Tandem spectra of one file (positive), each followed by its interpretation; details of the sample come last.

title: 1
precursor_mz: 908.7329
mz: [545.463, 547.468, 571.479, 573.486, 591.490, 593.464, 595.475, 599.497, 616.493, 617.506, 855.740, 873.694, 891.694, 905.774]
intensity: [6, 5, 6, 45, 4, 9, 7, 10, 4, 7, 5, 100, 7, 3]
ion: [null, null, null, "C37H65O4+", null, null, "C39H63O4+", null, "C38H66NO5+", null, null, "C57H93O6+ loss of H2O + NH3", null, null]
Result: Ion formula probably C57H98NO7+. Another ion of the same compound would help confirm this. RT 8.6 min.

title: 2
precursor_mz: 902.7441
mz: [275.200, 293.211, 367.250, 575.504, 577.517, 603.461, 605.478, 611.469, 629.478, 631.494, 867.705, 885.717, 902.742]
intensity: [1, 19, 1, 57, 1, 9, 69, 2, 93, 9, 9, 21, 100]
ion: [null, "C18H29O3+", null, "C37H67O4+", null, "C37H63O6+", "C37H65O6+", null, "C39H65O6+", "C39H67O6+", "C55H95O7+ loss of H2O + NH3", "C55H97O8+ loss of NH3", "C55H100NO8+ (precursor)"]
Result: Ion formula probably C55H100NO8+. RT 8.7 min.

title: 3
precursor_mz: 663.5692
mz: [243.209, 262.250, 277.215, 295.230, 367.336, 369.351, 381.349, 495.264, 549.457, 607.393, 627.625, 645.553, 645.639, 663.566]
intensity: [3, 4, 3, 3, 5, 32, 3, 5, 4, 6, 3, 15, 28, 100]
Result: Ion formula probably C45H75O3+. Another ion of the same compound would help confirm this. RT 8.8 min.

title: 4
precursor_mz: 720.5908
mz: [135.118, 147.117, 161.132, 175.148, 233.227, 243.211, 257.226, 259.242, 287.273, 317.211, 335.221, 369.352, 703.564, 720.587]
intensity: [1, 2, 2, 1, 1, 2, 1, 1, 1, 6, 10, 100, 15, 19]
ion: [null, null, null, null, null, null, null, null, null, null, null, null, "C45H76NaO4+ loss of NH3", "C45H79NNaO4+ (precursor)"]
Result: Ion formula probably C45H79NNaO4+. Another ion of the same compound would help confirm this. RT 8.8 min.

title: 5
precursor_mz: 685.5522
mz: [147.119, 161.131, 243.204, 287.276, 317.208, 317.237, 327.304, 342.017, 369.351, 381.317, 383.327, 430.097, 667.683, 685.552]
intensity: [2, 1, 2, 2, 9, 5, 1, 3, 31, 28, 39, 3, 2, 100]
ion: [null, null, null, "C21H35+", "C18H30NaO3+", null, null, null, null, "C27H41O+", "C25H44NaO+", null, null, "C45H74NaO3+ (precursor)"]
Result: A weak lead: CE 18:3;O, C45H74O3, [M+Na]+. RT 8.9 min.

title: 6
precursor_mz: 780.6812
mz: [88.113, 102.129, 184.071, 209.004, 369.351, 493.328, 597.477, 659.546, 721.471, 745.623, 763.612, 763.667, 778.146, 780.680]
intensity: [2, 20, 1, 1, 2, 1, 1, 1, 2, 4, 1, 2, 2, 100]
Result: Fragments with one fitting formula: 102.129 C6H16N+, 88.113 C5H14N+. Formula: undetermined. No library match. RT 9.1 min.

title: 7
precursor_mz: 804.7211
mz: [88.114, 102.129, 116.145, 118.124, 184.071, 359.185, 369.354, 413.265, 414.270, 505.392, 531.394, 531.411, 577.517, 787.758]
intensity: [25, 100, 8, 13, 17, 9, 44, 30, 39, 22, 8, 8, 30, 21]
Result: Fragments with one fitting formula: 118.124 C6H16NO+, 102.129 C6H16N+. Formula: undetermined. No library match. RT 9.4 min.

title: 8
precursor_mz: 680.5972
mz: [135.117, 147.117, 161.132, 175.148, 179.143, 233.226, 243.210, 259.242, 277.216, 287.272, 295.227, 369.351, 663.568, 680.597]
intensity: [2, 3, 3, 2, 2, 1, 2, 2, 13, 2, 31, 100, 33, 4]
ion: [null, null, null, null, null, null, null, null, "C18H29O2+", null, "C18H31O3+", "C27H45+", "C45H75O3+ loss of NH3", "C45H78NO3+ (precursor)"]
Result: [M+NH4]+ of C45H74O3; a weak lead is CCCc1oc(CCCCCCCCC(=O)OC2CCC3(C)C(=CCC4C3CCC3(C)C(C(C)CCCC(C)C)CCC43)C2)c(C)c1C or something close to it. RT 9.5 min.
Ranked candidates for C45H74O3 [M+NH4]+: CCCCCc1oc(CCCCCCC(=O)OC2CCC3(C)C(=CCC4C3CCC3(C)C(C(C)CCCC(C)C)CCC43)C2)c(C)c1C, p=0.14; CCCc1oc(CCCCCCCCC(=O)OC2CCC3(C)C(=CCC4C3CCC3(C)C(C(C)CCCC(C)C)CCC43)C2)c(C)c1C, p=0.10; none of these, p=0.76

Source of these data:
Sample origin: Rattus norvegicus
Sample metadata: feeding state: Fed; method: reversed phase LC-QTOF; treatment: caloric restriction 40%; genotype: high capacity runner; material: plasma; time: 52 weeks of diet
Project: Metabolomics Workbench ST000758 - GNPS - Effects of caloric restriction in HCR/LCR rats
